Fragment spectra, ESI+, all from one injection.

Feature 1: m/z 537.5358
x=254.2506 y=3
x=281.2957 y=14 C18H37N2+
x=282.2797 y=100 C18H36NO+
x=283.2848 y=25
x=285.0105 y=3
x=299.3066 y=14 C18H39N2O+
x=300.3079 y=4
x=318.7927 y=7
x=363.7855 y=3
x=537.5325 y=2 precursor
-> Tentatively N-[2-(hexadecanoylamino)ethyl]hexadecanamide, CCCCCCCCCCCCCCCC(=O)NCCNC(=O)CCCCCCCCCCCCCCC or a related isomer (C34H68N2O2, [M+H]+). Likely class: Fatty Acyls. (p = 0.64). tR 9.1 min.
Chance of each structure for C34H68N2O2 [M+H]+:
  N-[2-(hexadecanoylamino)ethyl]hexadecanamide, CCCCCCCCCCCCCCCC(=O)NCCNC(=O)CCCCCCCCCCCCCCC: 64%
  none of these: 36%

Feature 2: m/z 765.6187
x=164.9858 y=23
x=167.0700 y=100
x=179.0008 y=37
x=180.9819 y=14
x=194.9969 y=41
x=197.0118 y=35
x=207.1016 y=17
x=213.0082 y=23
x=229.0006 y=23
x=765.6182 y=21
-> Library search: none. Formula: undetermined. tR 9.1 min.

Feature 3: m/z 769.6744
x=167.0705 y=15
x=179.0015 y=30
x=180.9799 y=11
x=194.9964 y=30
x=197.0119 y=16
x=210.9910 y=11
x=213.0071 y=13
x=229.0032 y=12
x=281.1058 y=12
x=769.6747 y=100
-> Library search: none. Formula: undetermined. tR 9.2 min.

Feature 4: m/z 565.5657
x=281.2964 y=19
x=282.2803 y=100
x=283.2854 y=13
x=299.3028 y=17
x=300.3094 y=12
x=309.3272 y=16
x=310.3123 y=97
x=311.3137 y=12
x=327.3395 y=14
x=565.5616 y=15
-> Ion formula probably C36H73N2O2+. This scan alone may not settle the call. tR 9.3 min.

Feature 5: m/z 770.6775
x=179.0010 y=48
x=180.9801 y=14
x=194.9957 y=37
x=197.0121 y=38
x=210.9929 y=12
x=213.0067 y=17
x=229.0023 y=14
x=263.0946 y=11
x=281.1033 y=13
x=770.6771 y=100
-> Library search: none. Formula: undetermined. tR 9.4 min.

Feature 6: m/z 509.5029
x=226.2215 y=8
x=253.2646 y=18 C16H33N2+
x=254.2486 y=100 C16H32NO+
x=255.2521 y=18
x=271.2737 y=20 C16H35N2O+
x=281.2967 y=14 C18H37N2+
x=282.2791 y=97 C18H36NO+
x=283.2829 y=20
x=299.3069 y=13 C18H39N2O+
x=310.3114 y=12 C20H40NO+ (C12H25NO lost)
-> Tentatively N-[2-(tetradecanoylamino)ethyl]hexadecanamide, CCCCCCCCCCCCCCCC(=O)NCCNC(=O)CCCCCCCCCCCCC or a related isomer (C32H64N2O2, [M+H]+). Likely class: Fatty Acyls. (p = 0.50). tR 9.4 min.
Chance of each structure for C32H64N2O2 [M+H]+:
  N-[2-(tetradecanoylamino)ethyl]hexadecanamide, CCCCCCCCCCCCCCCC(=O)NCCNC(=O)CCCCCCCCCCCCC: 50%
  none of these: 50%

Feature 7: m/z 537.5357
x=256.2639 y=4
x=281.2968 y=14
x=282.2796 y=100 C18H36NO+
x=283.2824 y=20
x=284.2849 y=3
x=299.3056 y=15 C18H39N2O+
x=300.3096 y=4
x=363.7876 y=4
x=408.7856 y=6
x=453.7857 y=3
-> Tentatively N-[2-(hexadecanoylamino)ethyl]hexadecanamide, CCCCCCCCCCCCCCCC(=O)NCCNC(=O)CCCCCCCCCCCCCCC or a related isomer (C34H68N2O2, [M+H]+). Likely class: Fatty Acyls. (p = 0.64). tR 9.6 min.
Chance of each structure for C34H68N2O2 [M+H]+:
  N-[2-(hexadecanoylamino)ethyl]hexadecanamide, CCCCCCCCCCCCCCCC(=O)NCCNC(=O)CCCCCCCCCCCCCCC: 64%
  none of these: 36%

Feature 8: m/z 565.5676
x=281.2979 y=16
x=282.2798 y=100 C18H36NO+
x=283.2826 y=17
x=299.3048 y=23 C18H39N2O+
x=300.3095 y=5
x=309.3271 y=17 C20H41N2+
x=310.3111 y=89 C20H40NO+
x=311.3152 y=23
x=327.3387 y=20 C20H43N2O+
x=565.5620 y=10 precursor
-> [M+H]+ of C36H72N2O2; probably N-[2-(hexadecanoylamino)ethyl]octadecanamide, CCCCCCCCCCCCCCCCCC(=O)NCCNC(=O)CCCCCCCCCCCCCCC or a near isomer. Likely class: Fatty Acyls. (p = 0.73). tR 9.7 min.
Chance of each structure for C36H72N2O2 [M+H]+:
  N-[2-(hexadecanoylamino)ethyl]octadecanamide, CCCCCCCCCCCCCCCCCC(=O)NCCNC(=O)CCCCCCCCCCCCCCC: 73%
  none of these: 27%

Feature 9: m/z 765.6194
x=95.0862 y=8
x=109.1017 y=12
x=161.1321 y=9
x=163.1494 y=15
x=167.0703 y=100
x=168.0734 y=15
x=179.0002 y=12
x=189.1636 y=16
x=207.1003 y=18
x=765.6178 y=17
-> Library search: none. Formula: undetermined. tR 9.7 min.

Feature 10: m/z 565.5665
x=281.2947 y=20 C18H37N2+
x=282.2798 y=99 C18H36NO+
x=283.2829 y=22
x=299.3060 y=26 C18H39N2O+
x=309.3263 y=16 C20H41N2+
x=310.3105 y=100 C20H40NO+
x=311.3139 y=24
x=327.3387 y=26 C20H43N2O+
x=328.3388 y=5
x=565.5672 y=8 precursor
-> [M+H]+ of C36H72N2O2; probably N-[2-(hexadecanoylamino)ethyl]octadecanamide, CCCCCCCCCCCCCCCCCC(=O)NCCNC(=O)CCCCCCCCCCCCCCC or a near isomer. Likely class: Fatty Acyls. (p = 0.73). tR 9.7 min.
Chance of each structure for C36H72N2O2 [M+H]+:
  N-[2-(hexadecanoylamino)ethyl]octadecanamide, CCCCCCCCCCCCCCCCCC(=O)NCCNC(=O)CCCCCCCCCCCCCCC: 73%
  none of these: 27%

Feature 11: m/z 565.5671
x=209.1170 y=7
x=281.2961 y=18 C18H37N2+
x=282.2798 y=99 C18H36NO+
x=283.2836 y=20
x=299.3063 y=23 C18H39N2O+
x=309.3264 y=18 C20H41N2+
x=310.3110 y=100 C20H40NO+
x=311.3148 y=22
x=327.3376 y=23 C20H43N2O+
x=565.5676 y=7 precursor
-> [M+H]+ of C36H72N2O2; probably N-[2-(hexadecanoylamino)ethyl]octadecanamide, CCCCCCCCCCCCCCCCCC(=O)NCCNC(=O)CCCCCCCCCCCCCCC or a near isomer. Likely class: Fatty Acyls. (p = 0.73). tR 9.8 min.
Chance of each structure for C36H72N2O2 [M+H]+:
  N-[2-(hexadecanoylamino)ethyl]octadecanamide, CCCCCCCCCCCCCCCCCC(=O)NCCNC(=O)CCCCCCCCCCCCCCC: 73%
  none of these: 27%

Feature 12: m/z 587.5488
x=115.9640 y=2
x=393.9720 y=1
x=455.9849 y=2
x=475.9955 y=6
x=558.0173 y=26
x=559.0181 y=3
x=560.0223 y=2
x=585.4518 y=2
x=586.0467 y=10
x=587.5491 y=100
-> Ion formula C36H72N2NaO2+; adduct and structure open. This ion alone may not settle the call. tR 9.8 min.

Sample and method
This injection: blank or medium control
